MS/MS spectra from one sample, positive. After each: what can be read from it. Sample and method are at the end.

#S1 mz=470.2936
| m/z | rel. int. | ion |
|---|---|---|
| 110.0726 | 13 |  |
| 156.0790 | 14 |  |
| 169.1377 | 12 |  |
| 196.1458 | 33 | C10H18N3O+ |
| 197.1302 | 45 | C10H17N2O2+ |
| 198.1397 | 14 | C15H18+• |
| 214.1558 | 100 | C10H20N3O2+ |
| 225.1209 | 20 |  |
| 241.0831 | 13 | C10H13N2O5+ |
| 242.1531 | 15 |  |
Call: Best ion formula, uncertain: C22H40N5O6+. This spectrum alone may not be enough to confirm it. RT = 4.0 min

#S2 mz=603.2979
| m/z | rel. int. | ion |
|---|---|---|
| 120.0840 | 35 |  |
| 136.0798 | 18 |  |
| 182.0844 | 26 | C12H10N2+• |
| 200.0924 | 41 | C9H14NO4+ |
| 263.1364 | 54 | C9H19N4O5+ |
| 267.1677 | 27 | C9H23N4O5+ |
| 268.1752 | 17 | C11H26NO6+ |
| 295.1657 | 100 | C15H23N2O4+ |
| 313.1662 | 23 |  |
| 323.1578 | 62 | C11H23N4O7+ |
Call: Best ion formula, uncertain: C30H43N4O9+. Another ion of the same compound would help confirm this. RT = 4.0 min

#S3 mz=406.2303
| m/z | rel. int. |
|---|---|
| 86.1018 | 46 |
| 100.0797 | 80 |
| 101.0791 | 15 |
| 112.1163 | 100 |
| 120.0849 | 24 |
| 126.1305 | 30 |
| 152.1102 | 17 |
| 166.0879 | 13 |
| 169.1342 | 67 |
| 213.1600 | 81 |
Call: Best ion formula, uncertain: C21H32N3O5+. A better scan would help confirm this. Some main peaks are unassigned, so the spectrum may be mixed. RT = 4.1 min

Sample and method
Organism: Mus musculus
Instrument: maXis 4G
Treatment: taurocholic acid gavage
Time: time point 3
Extract: methanol-water (7:3)
Material: feces
Title: Bile acids gavage experiment
Keywords: bile acids, mice
